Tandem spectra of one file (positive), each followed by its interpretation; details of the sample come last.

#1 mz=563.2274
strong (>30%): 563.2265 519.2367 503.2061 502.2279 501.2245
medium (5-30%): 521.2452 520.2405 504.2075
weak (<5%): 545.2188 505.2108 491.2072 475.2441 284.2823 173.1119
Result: Losses from the precursor: CO2 to 519.2367, C2H4O2 to 503.2061. No formula scored well. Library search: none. tR 311 s.

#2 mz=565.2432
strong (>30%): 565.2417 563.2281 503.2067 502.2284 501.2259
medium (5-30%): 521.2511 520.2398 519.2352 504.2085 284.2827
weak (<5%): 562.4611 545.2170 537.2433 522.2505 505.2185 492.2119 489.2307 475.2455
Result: Losses from the precursor: CO2 to 521.2511, CH2O2 to 519.2352, CH2O2 + H2O to 501.2259. No formula scored well. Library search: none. tR 310 s.

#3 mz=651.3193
strong (>30%): 651.3204 [C38H43N4O6+ precursor] 609.2725 [C35H37N4O6+] 573.2858 [C36H37N4O3+] 531.2357 [C30H33N3O6+•]
medium (5-30%): 649.4756 649.3858 649.3198 648.4403 634.3160 [C38H42N4O5+•] 633.3084 [C38H41N4O5+] 611.2745 610.2689 608.2834 597.2242 593.2665 [C36H37N2O6+] 592.2977 592.2696 [C37H38NO6+] 591.3008 589.2816 [C36H37N4O4+] 575.2885 574.2897 [C33H40N3O6+] 550.2549 549.2533 541.1476 532.2421 [C30H34N3O6+] 477.2240 [C27H31N3O5+•] 476.2191 [C27H30N3O5+] 117.0444 [C7H5N2+]
Result: Tentative composition C38H43N4O6+. This scan alone may not settle the call. Confidence 0.85. tR 329 s.

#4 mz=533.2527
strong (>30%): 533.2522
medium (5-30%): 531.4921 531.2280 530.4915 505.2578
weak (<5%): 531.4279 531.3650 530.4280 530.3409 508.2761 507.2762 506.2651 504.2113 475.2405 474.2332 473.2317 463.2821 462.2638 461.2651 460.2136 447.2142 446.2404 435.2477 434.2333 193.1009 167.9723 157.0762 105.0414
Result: Tentative composition C30H38NaO7+. This scan alone may not settle the call. tR 313 s.

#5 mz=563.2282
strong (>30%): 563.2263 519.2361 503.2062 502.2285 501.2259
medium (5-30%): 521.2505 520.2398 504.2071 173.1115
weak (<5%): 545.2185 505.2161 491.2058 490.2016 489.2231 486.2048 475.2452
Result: Losses from the precursor: CO2 to 519.2361, C2H4O2 to 503.2062. No formula scored well. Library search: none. tR 316 s.

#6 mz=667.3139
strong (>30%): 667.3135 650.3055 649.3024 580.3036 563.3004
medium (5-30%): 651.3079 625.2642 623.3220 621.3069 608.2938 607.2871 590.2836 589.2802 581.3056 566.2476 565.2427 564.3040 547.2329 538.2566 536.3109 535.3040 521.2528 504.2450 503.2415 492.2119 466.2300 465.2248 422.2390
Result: Tentative composition C38H43N4O7+. tR 340 s.

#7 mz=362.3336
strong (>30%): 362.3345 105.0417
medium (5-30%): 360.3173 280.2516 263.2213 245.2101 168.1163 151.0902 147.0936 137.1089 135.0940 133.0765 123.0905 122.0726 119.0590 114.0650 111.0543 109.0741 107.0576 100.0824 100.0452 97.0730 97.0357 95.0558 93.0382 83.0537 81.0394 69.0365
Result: Fragments with one fitting formula: 133.0765 C8H9N2+. No formula scored well. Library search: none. tR 309 s.

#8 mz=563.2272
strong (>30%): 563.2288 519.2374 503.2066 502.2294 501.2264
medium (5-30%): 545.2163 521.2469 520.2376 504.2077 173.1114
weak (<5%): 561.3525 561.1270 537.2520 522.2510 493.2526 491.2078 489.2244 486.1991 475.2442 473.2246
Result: Losses from the precursor: CO2 to 519.2374, C2H4O2 to 503.2066. No formula scored well. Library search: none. tR 314 s.

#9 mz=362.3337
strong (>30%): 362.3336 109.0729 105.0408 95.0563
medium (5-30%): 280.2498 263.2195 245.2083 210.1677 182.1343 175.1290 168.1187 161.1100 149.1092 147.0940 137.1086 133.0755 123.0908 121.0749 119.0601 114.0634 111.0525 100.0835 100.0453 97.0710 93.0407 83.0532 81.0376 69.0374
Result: Fragments with one fitting formula: 133.0755 C8H9N2+, 119.0601 C7H7N2+. No formula scored well. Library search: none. tR 310 s.

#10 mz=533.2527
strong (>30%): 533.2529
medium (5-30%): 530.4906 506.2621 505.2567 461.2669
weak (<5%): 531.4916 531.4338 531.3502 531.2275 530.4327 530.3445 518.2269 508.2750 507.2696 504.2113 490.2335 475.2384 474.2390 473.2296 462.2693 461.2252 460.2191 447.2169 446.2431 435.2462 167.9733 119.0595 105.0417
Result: Tentative composition C30H38NaO7+. This scan alone may not settle the call. tR 309 s.

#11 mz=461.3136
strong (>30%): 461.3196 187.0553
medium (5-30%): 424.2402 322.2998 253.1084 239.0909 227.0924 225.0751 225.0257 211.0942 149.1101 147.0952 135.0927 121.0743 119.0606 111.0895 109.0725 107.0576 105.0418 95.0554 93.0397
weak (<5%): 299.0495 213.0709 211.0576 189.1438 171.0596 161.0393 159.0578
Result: Fragments with one fitting formula: 119.0606 C7H7N2+. No formula scored well. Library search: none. tR 320 s.

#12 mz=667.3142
strong (>30%): 667.3130 [C38H43N4O7+ precursor] 649.3036 [C38H41N4O6+] 624.3270 623.3226 [C37H43N4O5+] 581.2750 [C34H37N4O5+]
medium (5-30%): 665.3058 650.3035 648.2905 647.2874 625.3249 625.2607 621.3046 608.2914 607.2820 [C37H39N2O6+] 587.2611 582.2764 580.2990 579.2859 [C36H39N2O5+] 565.2433 [C33H33N4O5+] 563.2984 545.2220 536.3151 [C36H42NO3+] 521.2562 503.2372 [C36H29N3+•] 494.2638 [C28H36N3O5+]
weak (<5%): 665.4406 566.2515 564.3069
Result: Tentative composition C38H43N4O7+. Confidence 0.68. tR 334 s.

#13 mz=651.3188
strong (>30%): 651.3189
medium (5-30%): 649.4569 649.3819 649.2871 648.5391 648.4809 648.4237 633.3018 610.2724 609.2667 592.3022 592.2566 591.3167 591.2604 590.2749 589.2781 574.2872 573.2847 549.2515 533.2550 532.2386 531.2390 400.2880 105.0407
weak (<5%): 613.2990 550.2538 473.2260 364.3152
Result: Tentative composition C38H43N4O6+. tR 325 s.

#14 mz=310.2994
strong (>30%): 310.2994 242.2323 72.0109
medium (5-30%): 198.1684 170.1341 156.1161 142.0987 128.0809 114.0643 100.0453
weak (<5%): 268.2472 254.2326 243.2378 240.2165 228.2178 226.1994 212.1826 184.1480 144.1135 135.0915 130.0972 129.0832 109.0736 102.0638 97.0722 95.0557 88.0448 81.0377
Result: No formula scored well. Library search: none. tR 313 s.

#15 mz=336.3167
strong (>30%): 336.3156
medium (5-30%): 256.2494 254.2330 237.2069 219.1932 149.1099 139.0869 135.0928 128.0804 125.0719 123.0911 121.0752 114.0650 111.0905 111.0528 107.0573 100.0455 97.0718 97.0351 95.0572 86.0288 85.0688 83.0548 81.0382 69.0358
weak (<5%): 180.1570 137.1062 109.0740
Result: Fragments with one fitting formula: 123.0911 C7H11N2+. No formula scored well. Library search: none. tR 309 s.

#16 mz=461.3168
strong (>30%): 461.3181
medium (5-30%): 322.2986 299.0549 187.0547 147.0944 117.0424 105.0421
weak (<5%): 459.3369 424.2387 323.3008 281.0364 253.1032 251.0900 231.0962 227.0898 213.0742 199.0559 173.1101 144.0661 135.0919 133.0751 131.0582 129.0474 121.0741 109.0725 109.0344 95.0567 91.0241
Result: Fragments with one fitting formula: 144.0661 C6H10NO3+, 135.0919 C8H11N2+. No formula scored well. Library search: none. tR 319 s.

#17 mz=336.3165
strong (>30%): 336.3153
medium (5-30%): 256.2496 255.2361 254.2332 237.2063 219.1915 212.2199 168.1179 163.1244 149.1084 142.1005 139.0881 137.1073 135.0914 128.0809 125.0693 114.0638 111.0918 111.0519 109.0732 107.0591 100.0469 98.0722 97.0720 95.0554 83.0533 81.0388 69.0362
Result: Fragments with one fitting formula: 135.0914 C8H11N2+, 111.0918 C6H11N2+. No formula scored well. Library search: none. tR 307 s.

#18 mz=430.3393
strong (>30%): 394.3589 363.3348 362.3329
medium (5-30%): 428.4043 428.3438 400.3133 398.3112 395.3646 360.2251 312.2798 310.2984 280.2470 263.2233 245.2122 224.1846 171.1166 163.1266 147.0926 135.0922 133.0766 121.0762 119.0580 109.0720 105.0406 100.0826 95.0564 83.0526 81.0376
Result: Losses from the precursor: CH4O to 398.3112. Fragments with one fitting formula: 171.1166 C13H15+, 135.0922 C8H11N2+, 133.0766 C8H9N2+, 121.0762 C7H9N2+. No formula scored well. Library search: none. tR 322 s.

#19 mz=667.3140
strong (>30%): 667.3122 [C38H43N4O7+ precursor] 650.3045 649.3024 [C38H41N4O6+] 580.3040 563.3005
medium (5-30%): 651.3092 625.2653 [C35H37N4O7+] 624.3278 623.3228 [C37H43N4O5+] 621.3053 [C37H41N4O5+] 608.2933 607.2886 590.2834 589.2825 581.3047 566.2506 565.2438 [C33H33N4O5+] 564.3032 538.2548 [C29H36N3O7+] 536.3118 521.2552 [C32H33N4O3+] 504.2464 503.2404 [C29H33N3O5+•] 492.2119 [C27H30N3O6+] 466.2289 465.2243 422.2384
weak (<5%): 547.2354
Result: Tentative composition C38H43N4O7+. Confidence 0.55. tR 337 s.

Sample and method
Sample origin: Moorena bouillonii
Mass spectrometer: impact HD
Setting: Guam
Material: cyanobacterial biomass
Shrimp association: shrimp
Latitude and longitude as deposited: 13.27 N, 144.66 E
Extract: dichloromethane-methanol (2:1)
Data set: Moorena bouillonii extracts
MassIVE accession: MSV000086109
